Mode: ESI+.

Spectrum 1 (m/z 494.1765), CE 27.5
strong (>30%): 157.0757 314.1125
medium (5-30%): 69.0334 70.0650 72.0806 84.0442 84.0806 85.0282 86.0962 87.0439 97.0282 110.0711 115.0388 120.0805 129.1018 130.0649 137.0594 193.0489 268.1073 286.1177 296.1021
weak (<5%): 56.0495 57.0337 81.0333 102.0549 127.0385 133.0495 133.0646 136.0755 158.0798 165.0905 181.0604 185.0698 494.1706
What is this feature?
Losses from the precursor: C6H12O6 to 314.1125. By mass alone: 157.0757 C10H9N2+, 130.0649 C9H8N+, 129.1018 C6H13N2O+, 120.0805 C8H10N+, 115.0388 C5H7O3+, 110.0711 C5H8N3+, 97.0282 C5H5O2+, 87.0439 C4H7O2+, 86.0962 C5H12N+, 85.0282 C4H5O2+, 84.0806 C5H10N+, 84.0442 C4H6NO+, 72.0806 C4H10N+, 70.0650 C4H8N+, 69.0334 C4H5O+. Often a marker: 130.0649 (indole methylene), 84.0442 (glutamate or glutamine fragment); isomers are possible. Candidate ion formulas, none certain: C22H28N3O10+ (score 0.42, explains 100%).

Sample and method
Organism listed for the study: Manihot esculenta
Instrument: Q Exactive
Data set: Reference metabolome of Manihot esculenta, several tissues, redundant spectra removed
